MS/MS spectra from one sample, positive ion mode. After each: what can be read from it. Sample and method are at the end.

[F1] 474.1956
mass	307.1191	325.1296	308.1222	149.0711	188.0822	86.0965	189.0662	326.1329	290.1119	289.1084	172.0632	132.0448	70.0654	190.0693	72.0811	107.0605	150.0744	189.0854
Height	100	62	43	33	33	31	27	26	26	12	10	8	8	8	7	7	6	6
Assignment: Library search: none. Formula: undetermined. Low-mass fragments fit 107.0605 C6H7N2+, 86.0965 C5H12N+, 72.0811 C4H10N+, 70.0654 C4H8N+. Commonly read as 86.0965 (leucine or isoleucine immonium), though other structures fit. Observed at 2.4 min.

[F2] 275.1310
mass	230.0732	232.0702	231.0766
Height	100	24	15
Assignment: Likely chlorpheniramine, CN(C)CCC(c1ccc(Cl)cc1)c1ccccn1 (C16H19ClN2, [M+H]+). Observed at 2.8 min.
Structure candidates for C16H19ClN2 [M+H]+, most likely first: chlorpheniramine, CN(C)CCC(c1ccc(Cl)cc1)c1ccccn1 (0.83); not listed (0.17)

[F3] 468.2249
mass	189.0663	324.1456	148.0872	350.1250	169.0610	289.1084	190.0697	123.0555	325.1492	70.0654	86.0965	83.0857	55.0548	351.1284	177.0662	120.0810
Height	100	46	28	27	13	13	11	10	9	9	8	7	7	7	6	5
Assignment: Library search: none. Candidate ion formulas, none certain: C24H30N5O5+, score 0.17. Low-mass fragments fit 169.0610 C7H9N2O3+, 148.0872 C8H10N3+, 123.0555 C6H7N2O+, 86.0965 C5H12N+, 70.0654 C4H8N+. Observed at 2.6 min.

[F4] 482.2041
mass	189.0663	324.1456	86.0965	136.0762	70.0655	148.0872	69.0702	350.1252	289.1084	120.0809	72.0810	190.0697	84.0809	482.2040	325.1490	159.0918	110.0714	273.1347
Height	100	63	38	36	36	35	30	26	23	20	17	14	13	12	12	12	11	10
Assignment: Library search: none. Formula: undetermined. Low-mass fragments fit 148.0872 C8H10N3+, 136.0762 C8H10NO+, 86.0965 C5H12N+, 70.0655 C4H8N+, 69.0702 C5H9+. Commonly read as 136.0762 (tyrosine immonium), 86.0965 (leucine or isoleucine immonium), 70.0655 (proline immonium), though other structures fit. Observed at 2.6 min.

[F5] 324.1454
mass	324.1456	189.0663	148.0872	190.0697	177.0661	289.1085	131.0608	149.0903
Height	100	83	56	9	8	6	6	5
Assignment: Tentatively Cn1c(CNc2ccc(C(=N)N)cc2)nc2cc(C(=O)O)ccc21 or a related isomer (C17H17N5O2, [M+H]+). Class: Benzimidazoles. Observed at 1.0 min.
Structure candidates for C17H17N5O2 [M+H]+, most likely first: Cn1c(CNc2ccc(C(=N)N)cc2)nc2cc(C(=O)O)ccc21 (0.33); not listed (0.67)

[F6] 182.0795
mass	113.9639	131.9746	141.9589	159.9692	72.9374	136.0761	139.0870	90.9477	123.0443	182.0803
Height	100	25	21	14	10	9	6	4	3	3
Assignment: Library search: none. Formula: undetermined. Observed at 0.6 min.

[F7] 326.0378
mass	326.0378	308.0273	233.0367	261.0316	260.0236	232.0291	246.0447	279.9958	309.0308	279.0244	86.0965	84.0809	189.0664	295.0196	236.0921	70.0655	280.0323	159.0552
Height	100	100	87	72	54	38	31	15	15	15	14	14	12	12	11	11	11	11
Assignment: Peaks explained: 308.0273 C11H10N5O2S2+, 260.0236 C10H6N5O2S+, 232.0291 C9H6N5OS+. Likely Urothion, CSc1c(C(O)CO)sc2nc3nc(N)[nH]c(=O)c3nc12 (C11H11N5O3S2, [M+H]+). Class: Pteridines and derivatives. Observed at 1.5 min.
Structure candidates for C11H11N5O3S2 [M+H]+, most likely first: Urothion, CSc1c(C(O)CO)sc2nc3nc(N)[nH]c(=O)c3nc12 (0.76); not listed (0.24)

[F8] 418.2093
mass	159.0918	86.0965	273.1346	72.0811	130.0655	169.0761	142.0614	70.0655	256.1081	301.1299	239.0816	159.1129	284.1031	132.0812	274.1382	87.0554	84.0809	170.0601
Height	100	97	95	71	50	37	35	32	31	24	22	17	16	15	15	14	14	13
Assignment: Peaks explained: 159.0918 C10H11N2+, 86.0965 C5H12N+. Likely CC(C)C(NC(=O)C(Cc1c[nH]c2ccccc12)NC(=O)C(N)CC(N)=O)C(=O)O or a close isomer (C20H27N5O5, [M+H]+). Observed at 2.6 min.
Structure candidates for C20H27N5O5 [M+H]+, most likely first: CC(C)C(NC(=O)C(Cc1c[nH]c2ccccc12)NC(=O)C(N)CC(N)=O)C(=O)O (0.71); not listed (0.29)

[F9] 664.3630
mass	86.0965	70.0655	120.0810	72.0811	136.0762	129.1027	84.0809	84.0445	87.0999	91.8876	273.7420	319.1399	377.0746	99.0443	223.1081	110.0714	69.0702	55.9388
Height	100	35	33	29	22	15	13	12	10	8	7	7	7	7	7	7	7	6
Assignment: Ion C29H51N7NaO9+, likely [M+Na]+ of C29H51N7O9; structure open. Another ion of the same compound would help confirm this. Observed at 2.8 min.

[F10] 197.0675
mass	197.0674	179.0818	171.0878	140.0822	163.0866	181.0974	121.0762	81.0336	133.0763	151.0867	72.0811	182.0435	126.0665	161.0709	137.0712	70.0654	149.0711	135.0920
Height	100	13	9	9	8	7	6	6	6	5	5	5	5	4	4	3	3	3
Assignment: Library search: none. Formula: undetermined. Low-mass fragments fit 133.0763 C8H9N2+, 126.0665 C5H8N3O+, 121.0762 C7H9N2+, 81.0336 C5H5O+, 72.0811 C4H10N+. Observed at 0.5 min.

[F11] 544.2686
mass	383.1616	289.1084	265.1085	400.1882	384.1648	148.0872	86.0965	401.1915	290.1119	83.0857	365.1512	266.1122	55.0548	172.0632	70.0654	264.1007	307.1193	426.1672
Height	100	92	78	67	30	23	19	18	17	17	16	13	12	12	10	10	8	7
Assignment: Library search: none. Formula: undetermined. Low-mass fragments fit 148.0872 C8H10N3+, 86.0965 C5H12N+, 83.0857 C6H11+, 70.0654 C4H8N+, 55.0548 C4H7+. Commonly read as 86.0965 (leucine or isoleucine immonium), though other structures fit. Observed at 2.9 min.

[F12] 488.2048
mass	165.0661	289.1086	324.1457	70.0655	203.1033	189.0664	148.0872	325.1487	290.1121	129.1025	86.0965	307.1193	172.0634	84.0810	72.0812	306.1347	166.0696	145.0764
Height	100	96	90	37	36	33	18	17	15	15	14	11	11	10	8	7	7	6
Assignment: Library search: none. Formula: undetermined. Low-mass fragments fit 148.0872 C8H10N3+, 129.1025 C6H13N2O+, 86.0965 C5H12N+, 84.0810 C5H10N+, 70.0655 C4H8N+. Commonly read as 70.0655 (proline immonium), though other structures fit. Observed at 2.0 min.

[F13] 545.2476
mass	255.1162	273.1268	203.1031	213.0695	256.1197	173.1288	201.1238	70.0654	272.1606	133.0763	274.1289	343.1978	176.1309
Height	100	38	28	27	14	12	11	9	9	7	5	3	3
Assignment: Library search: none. Formula: undetermined. Low-mass fragments fit 173.1288 C8H17N2O2+, 133.0763 C8H9N2+, 70.0654 C4H8N+. Observed at 0.6 min.

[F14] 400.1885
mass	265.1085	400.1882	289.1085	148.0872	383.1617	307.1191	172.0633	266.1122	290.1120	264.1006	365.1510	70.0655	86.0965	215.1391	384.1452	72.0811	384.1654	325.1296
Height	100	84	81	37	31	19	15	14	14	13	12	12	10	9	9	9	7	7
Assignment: [M+H]+ of C22H21N7O; best candidate, uncertain: Cn1c(CNc2ccc(C(=N)N)cc2)nc2cc(C(=O)Nc3ccccn3)ccc21. Class: Benzimidazoles. Observed at 2.5 min.
Structure candidates, most likely first: Cn1c(CNc2ccc(C(=N)N)cc2)nc2cc(C(=O)Nc3ccccn3)ccc21 as [M+H]+ (0.55); Cn1c(CNc2ccc(C#N)cc2)nc2cc(C(=O)Nc3ccccn3)ccc21 as [M+NH4]+ (0.11); not listed (0.34)

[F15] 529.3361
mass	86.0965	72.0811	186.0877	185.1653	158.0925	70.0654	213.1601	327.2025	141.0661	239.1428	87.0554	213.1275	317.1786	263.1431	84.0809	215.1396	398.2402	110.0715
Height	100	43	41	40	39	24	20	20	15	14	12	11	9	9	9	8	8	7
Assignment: Ion formula probably C24H45N6O7+. This spectrum alone may not be enough to confirm it. Observed at 2.6 min.

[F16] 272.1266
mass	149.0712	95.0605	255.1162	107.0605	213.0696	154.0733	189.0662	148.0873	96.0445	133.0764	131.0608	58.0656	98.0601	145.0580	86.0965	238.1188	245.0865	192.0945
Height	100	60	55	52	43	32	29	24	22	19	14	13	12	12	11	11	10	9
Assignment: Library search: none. Formula: undetermined. Low-mass fragments fit 148.0873 C8H10N3+, 133.0764 C8H9N2+, 107.0605 C6H7N2+, 96.0445 C5H6NO+, 95.0605 C5H7N2+. Observed at 2.2 min.

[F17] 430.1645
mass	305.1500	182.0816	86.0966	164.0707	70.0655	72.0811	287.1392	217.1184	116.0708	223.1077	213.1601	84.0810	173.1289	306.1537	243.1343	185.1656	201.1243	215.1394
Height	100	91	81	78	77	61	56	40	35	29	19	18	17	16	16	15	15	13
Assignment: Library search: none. Candidate ion formulas, none certain: C18H28N3O7S+, score 0.63. Top candidate: [M+H]+ of C18H27N3O7S. Low-mass fragments fit 116.0708 C5H10NO2+, 86.0966 C5H12N+, 84.0810 C5H10N+, 72.0811 C4H10N+, 70.0655 C4H8N+. Commonly read as 86.0966 (leucine or isoleucine immonium), 84.0810 (lysine or pipecolate immonium), 70.0655 (proline immonium), though other structures fit. Observed at 2.0 min.

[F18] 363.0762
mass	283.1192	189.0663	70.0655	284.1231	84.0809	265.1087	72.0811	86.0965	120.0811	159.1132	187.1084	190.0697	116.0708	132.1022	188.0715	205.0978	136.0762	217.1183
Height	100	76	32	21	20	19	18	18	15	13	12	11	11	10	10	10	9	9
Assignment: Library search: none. Candidate ion formulas, none certain: C15H15N4O5S+, score 0.27. Precursor loses SO3 to 283.1192. Low-mass fragments fit 120.0811 C8H10N+, 86.0965 C5H12N+, 84.0809 C5H10N+, 72.0811 C4H10N+, 70.0655 C4H8N+. Commonly read as 120.0811 (phenylalanine immonium), 86.0965 (leucine or isoleucine immonium), 84.0809 (lysine or pipecolate immonium), though other structures fit. Observed at 2.1 min.

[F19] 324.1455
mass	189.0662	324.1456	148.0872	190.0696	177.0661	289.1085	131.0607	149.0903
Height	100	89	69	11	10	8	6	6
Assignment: Peaks explained: 189.0662 C10H9N2O2+, 177.0661 C9H9N2O2+, 148.0872 C8H10N3+. Ion formula probably C17H18N5O2+. Class: Benzimidazoles. Observed at 2.2 min.

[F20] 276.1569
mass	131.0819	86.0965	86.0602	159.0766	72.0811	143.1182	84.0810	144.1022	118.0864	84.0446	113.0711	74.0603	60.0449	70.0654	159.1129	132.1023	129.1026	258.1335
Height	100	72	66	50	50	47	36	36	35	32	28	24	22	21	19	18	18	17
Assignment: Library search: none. Formula: undetermined. Low-mass fragments fit 159.0766 C6H11N2O3+, 131.0819 C5H11N2O2+, 86.0965 C5H12N+, 86.0602 C4H8NO+, 72.0811 C4H10N+. Commonly read as 86.0965 (leucine or isoleucine immonium), though other structures fit. Observed at 0.4 min.

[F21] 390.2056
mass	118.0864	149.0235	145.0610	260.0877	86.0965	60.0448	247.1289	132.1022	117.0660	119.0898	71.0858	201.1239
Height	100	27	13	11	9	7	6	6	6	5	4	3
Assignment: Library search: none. Candidate ion formulas, none certain: C17H32N3O5S+, score 0.34. Low-mass fragments fit 145.0610 C5H9N2O3+, 132.1022 C6H14NO2+, 118.0864 C5H12NO2+, 86.0965 C5H12N+, 60.0448 C2H6NO+. Observed at 0.6 min.

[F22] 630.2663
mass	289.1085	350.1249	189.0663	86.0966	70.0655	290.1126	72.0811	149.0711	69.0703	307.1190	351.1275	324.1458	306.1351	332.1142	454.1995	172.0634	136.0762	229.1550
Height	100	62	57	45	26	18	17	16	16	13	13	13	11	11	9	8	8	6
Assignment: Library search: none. Formula: undetermined. Low-mass fragments fit 136.0762 C8H10NO+, 86.0966 C5H12N+, 72.0811 C4H10N+, 70.0655 C4H8N+, 69.0703 C5H9+. Commonly read as 86.0966 (leucine or isoleucine immonium), 70.0655 (proline immonium), though other structures fit. Observed at 2.8 min.

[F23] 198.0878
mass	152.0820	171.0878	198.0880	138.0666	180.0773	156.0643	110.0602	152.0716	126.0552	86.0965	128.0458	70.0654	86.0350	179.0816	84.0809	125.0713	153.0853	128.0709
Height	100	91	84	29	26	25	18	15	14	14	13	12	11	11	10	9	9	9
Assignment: Peaks explained: 152.0820 C7H10N3O+, 138.0666 C6H8N3O+. Ion C8H12N3O3+, likely [M+H]+ of C8H11N3O3; structure open. Observed at 0.4 min.
Structure candidates for C8H11N3O3 [M+H]+, most likely first: N-Acetylhistidine, CC(=O)NC(Cc1cnc[nH]1)C(=O)O (0.11); 3-(2-amino-4-methyl-6-oxo-1H-pyrimidin-5-yl)propanoic acid, Cc1nc(N)[nH]c(=O)c1CCC(=O)O (0.05); not listed (0.84)

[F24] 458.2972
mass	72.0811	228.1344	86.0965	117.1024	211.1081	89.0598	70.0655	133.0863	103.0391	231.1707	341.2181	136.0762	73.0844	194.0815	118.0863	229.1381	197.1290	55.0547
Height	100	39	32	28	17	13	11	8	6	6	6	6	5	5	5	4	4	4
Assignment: Assigned ions: 228.1344 C10H18N3O3+, 72.0811 C4H10N+. Ion C21H40N5O6+, likely [M+H]+ of C21H39N5O6; structure open. Observed at 2.6 min.

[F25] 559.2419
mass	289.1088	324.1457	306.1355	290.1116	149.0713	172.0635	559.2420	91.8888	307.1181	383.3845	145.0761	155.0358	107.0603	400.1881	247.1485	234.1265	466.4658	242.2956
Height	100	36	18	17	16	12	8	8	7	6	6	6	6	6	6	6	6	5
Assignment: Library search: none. Formula: undetermined. Low-mass fragments fit 145.0761 C9H9N2+, 107.0603 C6H7N2+. Observed at 1.8 min.

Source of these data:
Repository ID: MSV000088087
